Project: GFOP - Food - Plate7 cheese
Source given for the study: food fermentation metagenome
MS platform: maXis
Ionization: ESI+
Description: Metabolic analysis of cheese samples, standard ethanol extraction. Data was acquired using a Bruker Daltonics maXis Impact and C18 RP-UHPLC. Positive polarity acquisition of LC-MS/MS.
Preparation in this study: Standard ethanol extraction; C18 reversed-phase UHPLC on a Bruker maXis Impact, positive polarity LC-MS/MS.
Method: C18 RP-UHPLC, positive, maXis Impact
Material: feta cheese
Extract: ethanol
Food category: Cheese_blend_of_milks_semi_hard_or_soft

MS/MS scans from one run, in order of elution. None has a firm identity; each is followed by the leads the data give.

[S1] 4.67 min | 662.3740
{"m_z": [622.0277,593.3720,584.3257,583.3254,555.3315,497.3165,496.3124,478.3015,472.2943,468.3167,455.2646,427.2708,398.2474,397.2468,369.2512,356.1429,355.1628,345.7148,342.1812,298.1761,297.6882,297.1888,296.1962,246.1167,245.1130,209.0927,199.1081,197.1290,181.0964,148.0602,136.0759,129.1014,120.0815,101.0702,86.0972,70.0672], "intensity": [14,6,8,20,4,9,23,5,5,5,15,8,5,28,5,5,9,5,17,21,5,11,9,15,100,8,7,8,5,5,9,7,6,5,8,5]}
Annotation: Small ions: 136.0759 C8H10NO+, 101.0702 C4H9N2O+, 86.0972 C5H12N+. No confident formula. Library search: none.

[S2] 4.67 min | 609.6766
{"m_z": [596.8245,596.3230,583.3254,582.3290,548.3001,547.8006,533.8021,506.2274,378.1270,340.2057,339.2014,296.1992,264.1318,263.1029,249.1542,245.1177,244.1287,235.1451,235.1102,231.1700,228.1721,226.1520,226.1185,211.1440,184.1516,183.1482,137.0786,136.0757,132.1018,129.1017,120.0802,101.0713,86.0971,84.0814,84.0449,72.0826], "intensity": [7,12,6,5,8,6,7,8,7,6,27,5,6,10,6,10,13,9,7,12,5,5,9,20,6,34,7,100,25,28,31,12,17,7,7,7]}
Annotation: Small ions: 136.0757 C8H10NO+, 132.1018 C6H14NO2+, 120.0802 C8H10N+, 101.0713 C4H9N2O+, 86.0971 C5H12N+, 84.0814 C5H10N+, 84.0449 C4H6NO+. Possible markers: 136.0757 (tyrosine immonium), 120.0802 (phenylalanine immonium), 86.0971 (leucine or isoleucine immonium). No confident formula. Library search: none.

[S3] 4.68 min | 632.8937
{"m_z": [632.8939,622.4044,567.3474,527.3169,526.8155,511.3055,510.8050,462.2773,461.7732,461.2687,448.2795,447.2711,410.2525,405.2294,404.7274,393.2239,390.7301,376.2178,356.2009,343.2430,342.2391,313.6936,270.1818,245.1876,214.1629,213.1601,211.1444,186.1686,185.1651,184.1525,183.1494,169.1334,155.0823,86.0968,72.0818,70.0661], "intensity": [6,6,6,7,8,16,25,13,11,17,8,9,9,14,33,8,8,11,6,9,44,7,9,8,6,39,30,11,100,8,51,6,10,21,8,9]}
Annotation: Small ions: 169.1334 C9H17N2O+, 86.0968 C5H12N+. Possible markers: 86.0968 (leucine or isoleucine immonium). No confident formula. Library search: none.
